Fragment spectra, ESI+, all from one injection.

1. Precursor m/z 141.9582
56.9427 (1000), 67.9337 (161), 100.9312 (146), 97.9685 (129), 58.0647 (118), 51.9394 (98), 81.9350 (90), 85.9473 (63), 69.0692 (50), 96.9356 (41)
Reads as inorganic or metal-containing ion. (p = 0.80).

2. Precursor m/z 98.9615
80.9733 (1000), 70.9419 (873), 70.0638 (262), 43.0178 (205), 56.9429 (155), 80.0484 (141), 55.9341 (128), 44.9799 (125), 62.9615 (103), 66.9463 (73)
Reads as inorganic or metal-containing ion. (p = 0.80).

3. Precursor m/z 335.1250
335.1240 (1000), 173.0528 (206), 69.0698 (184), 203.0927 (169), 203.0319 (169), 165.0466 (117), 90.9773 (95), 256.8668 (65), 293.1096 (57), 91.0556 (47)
Tentative composition C19H20NaO4+.

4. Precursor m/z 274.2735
274.2730 (1000) [precursor], 256.2632 (111) [C16H34NO+ (loss of H2O)], 88.0763 (104) [C4H10NO+], 43.0552 (88), 43.0184 (87) [C2H3O+], 70.0642 (81) [C4H8N+], 106.0857 (77) [C4H12NO2+], 213.1006 (59), 110.9721 (53), 165.8733 (44)
[M+H]+ of C16H35NO2; a weak lead is Lauryldiethanolamine, CCCCCCCCCCCCN(CCO)CCO or something close to it. (p = 0.55).
Structure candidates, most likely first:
- 30% Palmitic acid, CCCCCCCCCCCCCCCC(=O)O as [M+NH4]+
- 22% Lauryldiethanolamine, CCCCCCCCCCCCN(CCO)CCO as [M+H]+
- 48% not listed

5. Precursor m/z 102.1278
58.0655 (1000) [C3H8N+ (loss of C3H8)], 102.1276 (879) [precursor], 74.0962 (554) [C4H12N+ (loss of C2H4)], 46.0657 (402) [C2H8N+ (loss of C4H8)], 72.0811 (268) [C4H10N+ (loss of C2H6)], 44.0499 (195) [C2H6N+ (loss of C4H10)], 41.0393 (113) [C3H5+ (loss of C3H11N)], 72.0427 (51), 72.9376 (46), 57.0693 (44) [C4H9+ (loss of C2H7N)]
Likely Triethylamine, CCN(CC)CC (C6H15N, [M+H]+). Likely class: Organonitrogen compounds. (p = 0.80).
Structure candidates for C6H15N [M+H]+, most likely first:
- 80% Triethylamine, CCN(CC)CC
- 20% not listed

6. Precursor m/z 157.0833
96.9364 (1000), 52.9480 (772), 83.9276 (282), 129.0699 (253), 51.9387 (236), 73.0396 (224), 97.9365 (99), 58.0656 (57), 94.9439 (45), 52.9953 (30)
Reads as inorganic or metal-containing ion. (p = 0.80).

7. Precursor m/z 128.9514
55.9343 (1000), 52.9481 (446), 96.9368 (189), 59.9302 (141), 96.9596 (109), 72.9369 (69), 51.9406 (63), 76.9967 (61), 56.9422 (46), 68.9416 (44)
Reads as inorganic or metal-containing ion. (p = 0.80).

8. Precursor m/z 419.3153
149.0231 (1000) [C8H5O3+], 57.0695 (880) [C4H9+], 71.0849 (667) [C5H11+], 85.1020 (298), 43.0546 (213) [C3H7+], 108.0420 (143), 371.1024 (132), 119.9565 (117), 282.9078 (114), 204.9541 (93)
Tentative composition C26H43O4+. The call may need more than this one scan. (p = 0.76).

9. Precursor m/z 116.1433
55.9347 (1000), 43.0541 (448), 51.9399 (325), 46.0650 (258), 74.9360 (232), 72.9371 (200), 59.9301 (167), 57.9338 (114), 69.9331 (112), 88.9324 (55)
Ion C7H18N+, likely [M+H]+ of C7H17N; structure open. Some main peaks are unassigned, so the spectrum may be mixed.

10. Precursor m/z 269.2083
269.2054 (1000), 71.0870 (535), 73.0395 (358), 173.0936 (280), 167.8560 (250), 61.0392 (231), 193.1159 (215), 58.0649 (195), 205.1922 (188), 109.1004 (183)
Mass differences fit CH2O2 + H2O to 205.1922. By mass alone: 58.0649 C3H8N+.

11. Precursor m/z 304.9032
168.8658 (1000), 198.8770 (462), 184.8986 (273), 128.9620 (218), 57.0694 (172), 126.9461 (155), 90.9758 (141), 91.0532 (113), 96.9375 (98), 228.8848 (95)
Reads as inorganic or metal-containing ion. (p = 0.80).

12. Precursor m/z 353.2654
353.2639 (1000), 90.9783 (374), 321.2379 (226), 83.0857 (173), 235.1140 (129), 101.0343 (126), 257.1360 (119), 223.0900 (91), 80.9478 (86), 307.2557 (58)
Mass differences fit CH4O to 321.2379. By mass alone: 101.0343 C3H5N2O2+, 83.0857 C6H11+.

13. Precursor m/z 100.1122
58.0292 (1000), 44.0493 (928) [C2H6N+ (loss of C4H8)], 55.0543 (535) [C4H7+ (loss of C2H7N)], 72.0807 (452) [C4H10N+ (loss of C2H4)], 100.1106 (399), 41.0386 (187) [C3H5+ (loss of C3H9N)], 71.9280 (154), 72.9372 (102), 69.0333 (82), 82.0640 (82)
Ion C6H14N+, likely [M+H]+ of C6H13N; structure open. (p = 0.97).
Structure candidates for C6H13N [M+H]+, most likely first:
- 13% CC1CCCCN1
- 6% Cyclohexylamine, NC1CCCCC1
- 3% 2,5-dimethylpyrrolidine, CC1CCC(C)N1
- 78% not listed

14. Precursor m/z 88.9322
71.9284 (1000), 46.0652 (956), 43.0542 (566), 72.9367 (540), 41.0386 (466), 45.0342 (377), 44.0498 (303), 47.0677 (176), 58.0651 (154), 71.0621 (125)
Probably not a sample metabolite as such: iron adduct ion, FeHO2+. (p = 0.97).

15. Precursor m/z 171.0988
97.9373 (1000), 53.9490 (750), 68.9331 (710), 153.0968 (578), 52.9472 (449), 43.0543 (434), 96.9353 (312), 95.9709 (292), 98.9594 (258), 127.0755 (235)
By mass alone: 127.0755 C7H11O2+, 43.0543 C3H7+.

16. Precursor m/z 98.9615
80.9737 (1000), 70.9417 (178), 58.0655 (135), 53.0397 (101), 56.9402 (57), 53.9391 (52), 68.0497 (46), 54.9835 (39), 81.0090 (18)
Reads as inorganic or metal-containing ion. (p = 0.80).

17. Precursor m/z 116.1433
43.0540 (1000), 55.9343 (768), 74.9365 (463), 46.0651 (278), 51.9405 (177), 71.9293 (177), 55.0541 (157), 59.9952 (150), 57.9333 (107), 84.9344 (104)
Ion C7H18N+, likely [M+H]+ of C7H17N; structure open. Some main peaks are unassigned, so the spectrum may be mixed.

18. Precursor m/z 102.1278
58.0652 (1000) [C3H8N+ (loss of C3H8)], 102.1270 (624) [precursor], 46.0653 (513) [C2H8N+ (loss of C4H8)], 74.0963 (402) [C4H12N+ (loss of C2H4)], 44.0498 (233) [C2H6N+ (loss of C4H10)], 72.0807 (188) [C4H10N+ (loss of C2H6)], 41.0385 (92) [C3H5+ (loss of C3H11N)], 46.0280 (43), 73.9380 (24), 57.9360 (22)
Likely Triethylamine, CCN(CC)CC (C6H15N, [M+H]+). Likely class: Organonitrogen compounds. (p = 0.80).
Structure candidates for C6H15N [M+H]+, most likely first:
- 80% Triethylamine, CCN(CC)CC
- 20% not listed

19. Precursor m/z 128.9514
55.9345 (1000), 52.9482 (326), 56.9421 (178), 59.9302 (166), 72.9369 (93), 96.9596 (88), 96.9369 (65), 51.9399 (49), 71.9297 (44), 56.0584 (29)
Reads as inorganic or metal-containing ion. (p = 0.80).

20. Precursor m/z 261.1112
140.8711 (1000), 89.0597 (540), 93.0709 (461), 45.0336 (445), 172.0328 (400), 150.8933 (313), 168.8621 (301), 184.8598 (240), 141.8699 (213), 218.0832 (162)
By mass alone: 89.0597 C4H9O2+, 45.0336 C2H5O+.

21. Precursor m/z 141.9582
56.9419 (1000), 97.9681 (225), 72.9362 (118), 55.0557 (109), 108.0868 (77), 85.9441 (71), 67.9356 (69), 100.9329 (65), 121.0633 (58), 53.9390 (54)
Reads as inorganic or metal-containing ion. (p = 0.80).

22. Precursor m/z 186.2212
186.2205 (1000) [precursor], 130.1579 (541) [C8H20N+ (loss of C4H8)], 57.0701 (426) [C4H9+], 74.0962 (164) [C4H12N+], 41.0392 (91) [C3H5+], 98.0590 (29), 44.0492 (26) [C2H6N+], 125.8672 (24), 86.0946 (23), 130.0648 (16)
Tentative composition C12H28N+. The call may need more than this one scan. (p = 0.83).

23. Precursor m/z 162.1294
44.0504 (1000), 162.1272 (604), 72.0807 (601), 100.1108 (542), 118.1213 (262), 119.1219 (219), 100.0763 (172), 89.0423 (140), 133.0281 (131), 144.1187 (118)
Mass differences fit H2O to 144.1187. By mass alone: 72.0807 C4H10N+.

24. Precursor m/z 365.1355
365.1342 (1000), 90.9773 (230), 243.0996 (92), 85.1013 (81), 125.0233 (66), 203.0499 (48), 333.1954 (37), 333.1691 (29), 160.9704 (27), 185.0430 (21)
By mass alone: 125.0233 C6H5O3+, 85.1013 C6H13+.

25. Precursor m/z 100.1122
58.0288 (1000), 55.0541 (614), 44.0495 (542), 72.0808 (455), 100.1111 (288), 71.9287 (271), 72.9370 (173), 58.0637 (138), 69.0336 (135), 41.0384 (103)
Tentative composition C6H14N+. The call may need more than this one scan.

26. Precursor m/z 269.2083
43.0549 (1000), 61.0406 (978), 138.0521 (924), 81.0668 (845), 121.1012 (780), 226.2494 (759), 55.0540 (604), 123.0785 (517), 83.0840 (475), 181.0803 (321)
By mass alone: 55.0540 C4H7+.

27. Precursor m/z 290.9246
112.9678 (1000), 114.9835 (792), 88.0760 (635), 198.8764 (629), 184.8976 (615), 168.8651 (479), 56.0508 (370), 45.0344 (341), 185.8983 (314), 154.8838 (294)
By mass alone: 88.0760 C4H10NO+.

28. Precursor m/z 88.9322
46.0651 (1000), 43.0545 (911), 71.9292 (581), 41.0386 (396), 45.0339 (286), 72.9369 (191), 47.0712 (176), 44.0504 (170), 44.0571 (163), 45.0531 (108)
Probably not a sample metabolite as such: iron adduct ion, FeHO2+. (p = 0.97).

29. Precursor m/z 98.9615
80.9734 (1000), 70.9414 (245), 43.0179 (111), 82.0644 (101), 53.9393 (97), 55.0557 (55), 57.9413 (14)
Reads as inorganic or metal-containing ion. (p = 0.80).

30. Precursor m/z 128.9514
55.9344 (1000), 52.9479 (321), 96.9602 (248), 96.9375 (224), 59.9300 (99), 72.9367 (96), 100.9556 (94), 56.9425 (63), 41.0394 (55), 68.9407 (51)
Reads as inorganic or metal-containing ion. (p = 0.80).

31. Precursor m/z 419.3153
71.0857 (1000) [C5H11+], 149.0218 (833), 85.1009 (820) [C6H13+], 57.0698 (615) [C4H9+], 43.0541 (233) [C3H7+], 72.0893 (117), 97.1024 (99), 64.9753 (80), 44.0572 (74), 239.0785 (61)
Tentative composition C26H43O4+. The call may need more than this one scan. (p = 0.75).

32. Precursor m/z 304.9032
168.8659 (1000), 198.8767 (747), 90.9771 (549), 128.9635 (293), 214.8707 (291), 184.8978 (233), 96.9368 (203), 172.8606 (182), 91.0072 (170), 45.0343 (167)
Reads as inorganic or metal-containing ion. (p = 0.80).

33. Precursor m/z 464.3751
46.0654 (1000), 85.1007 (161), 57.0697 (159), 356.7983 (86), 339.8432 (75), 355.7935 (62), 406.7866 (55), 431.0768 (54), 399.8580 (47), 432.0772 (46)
Ranked ion formulas (unconfirmed): C28H50NO4+ (score 0.18, explains 33%). By mass alone: 85.1007 C6H13+, 57.0697 C4H9+, 46.0654 C2H8N+.

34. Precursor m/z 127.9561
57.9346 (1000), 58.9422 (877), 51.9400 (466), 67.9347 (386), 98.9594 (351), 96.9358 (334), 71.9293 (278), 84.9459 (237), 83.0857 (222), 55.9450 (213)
Reads as inorganic or metal-containing ion. (p = 0.80).

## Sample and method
Organism or sample type: Homo sapiens
MS platform: 6545 Q-TOF LC/MS
Study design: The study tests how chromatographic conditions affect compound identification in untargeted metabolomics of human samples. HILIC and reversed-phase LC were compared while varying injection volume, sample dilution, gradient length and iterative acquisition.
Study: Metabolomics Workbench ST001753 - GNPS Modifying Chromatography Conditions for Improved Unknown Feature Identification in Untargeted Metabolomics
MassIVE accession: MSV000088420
